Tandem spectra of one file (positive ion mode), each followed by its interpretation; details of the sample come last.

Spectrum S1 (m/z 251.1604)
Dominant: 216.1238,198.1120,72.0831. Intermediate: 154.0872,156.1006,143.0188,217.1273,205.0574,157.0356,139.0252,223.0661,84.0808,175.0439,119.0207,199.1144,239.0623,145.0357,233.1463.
Neutral losses: H2O + NH3 to 216.1238. Low-mass fragments fit 84.0808 C5H10N+. No formula scored well. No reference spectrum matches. Elutes at 0.2 min.

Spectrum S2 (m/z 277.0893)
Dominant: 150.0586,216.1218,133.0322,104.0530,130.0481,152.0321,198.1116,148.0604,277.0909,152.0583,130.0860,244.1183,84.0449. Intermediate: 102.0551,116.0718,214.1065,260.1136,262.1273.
Low-mass fragments fit 148.0604 C5H10NO4+, 130.0860 C6H12NO2+, 102.0551 C4H8NO2+. No formula scored well. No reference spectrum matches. Elutes at 0.3 min.

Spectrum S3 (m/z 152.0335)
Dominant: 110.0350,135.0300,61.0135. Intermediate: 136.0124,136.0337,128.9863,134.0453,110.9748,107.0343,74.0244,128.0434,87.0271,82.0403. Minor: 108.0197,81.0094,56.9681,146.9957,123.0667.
Ion formula probably C7H6NO3+. May be an in-source fragment. Some main peaks are unassigned, so the spectrum may be mixed. Elutes at 0.3 min.

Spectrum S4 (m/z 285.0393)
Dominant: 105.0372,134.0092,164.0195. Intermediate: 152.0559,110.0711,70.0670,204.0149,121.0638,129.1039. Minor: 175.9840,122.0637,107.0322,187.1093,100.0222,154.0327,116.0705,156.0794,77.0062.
Likely formula C8H16N2O3S3 ([M+H]+, ion C8H17N2O3S3+). Estimated probability 0.76. Elutes at 0.4 min.
Structure candidates for C8H16N2O3S3 [M+H]+, most likely first: 44% Iberin-cysteine, C[S+]([O-])CCCN=C(S)SCC(N)C(=O)O; 56% something else
Peak assignments: 105.0372 = C4H9OS+; 121.0638 = C8H9O+; 122.0637 = C4H12NOS+; 134.0092 = C4H8NS2+; 152.0559 = C5H14NS2+; 164.0195 = C5H10NOS2+; 175.9840 = C5H6NO2S2+; 204.0149 = C7H10NO2S2+ loss of CH7NOS

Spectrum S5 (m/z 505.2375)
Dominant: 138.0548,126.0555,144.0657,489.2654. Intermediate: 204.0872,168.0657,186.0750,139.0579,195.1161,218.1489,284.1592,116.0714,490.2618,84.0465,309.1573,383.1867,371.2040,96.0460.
Low-mass fragments fit 168.0657 C8H10NO3+, 144.0657 C6H10NO3+, 138.0548 C7H8NO2+, 126.0555 C6H8NO2+. No formula scored well. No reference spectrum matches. Elutes at 0.7 min.

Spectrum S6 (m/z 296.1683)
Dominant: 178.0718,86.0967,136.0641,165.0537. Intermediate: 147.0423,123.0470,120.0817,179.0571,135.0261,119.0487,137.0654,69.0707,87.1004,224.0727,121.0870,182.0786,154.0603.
Ion formula probably C15H23N2O4+. Class: Carboxylic acids and derivatives. What was isolated is the M+1 isotope of that ion. Estimated probability 0.84. Elutes at 1.0 min.

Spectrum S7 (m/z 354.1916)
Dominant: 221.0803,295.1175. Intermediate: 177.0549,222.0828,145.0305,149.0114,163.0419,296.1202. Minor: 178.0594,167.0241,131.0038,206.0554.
Likely formula C18H28NO6 ([M]+, ion C18H28NO6+). Class: Cinnamic acids and derivatives. Estimated probability 0.73. Elutes at 2.1 min.
Peak assignments: 177.0549 = C10H9O3+; 221.0803 = C12H13O4+; 295.1175 = C15H19O6+ loss of C3H9N

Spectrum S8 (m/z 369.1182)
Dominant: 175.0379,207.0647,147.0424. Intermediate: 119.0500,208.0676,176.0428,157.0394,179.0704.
Composition C17H21O9+; not identified further. A better scan would help confirm this. Elutes at 2.2 min.

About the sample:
Source given for the study: food metagenome
MS platform: maXis
Food category: food_source_plant
Setting: liquid
Extract: ethanol-water (9:1)
Method: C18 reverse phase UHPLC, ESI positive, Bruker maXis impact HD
Material: Sauerkraut_cooked_NS_as_to_fat_added_in_cooking
Study: GFOP - Food - Beverage - Data set 1
Tags: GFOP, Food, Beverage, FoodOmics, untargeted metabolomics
